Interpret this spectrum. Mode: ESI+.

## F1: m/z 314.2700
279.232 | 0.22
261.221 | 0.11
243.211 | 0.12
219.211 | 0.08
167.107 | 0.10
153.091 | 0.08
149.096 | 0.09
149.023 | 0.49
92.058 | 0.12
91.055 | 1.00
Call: Low-mass fragments fit 91.055 C7H7+. No formula scored well. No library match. Retention time: 2847 s.

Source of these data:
Species: Aspergillus nidulans
Instrument: Q Exactive
Preparation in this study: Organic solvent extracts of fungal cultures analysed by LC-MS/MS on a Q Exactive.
Study design: Aspergillus nidulans wild type is compared with a strain in which the histone deacetylase RpdA is knocked down, to see how HDAC loss changes the secondary metabolome. Three biological replicates of each strain were extracted with organic solvent.
Extract: organic solvent extract
Strain: FGSC A4
Genotype: rpdA knockdown
Data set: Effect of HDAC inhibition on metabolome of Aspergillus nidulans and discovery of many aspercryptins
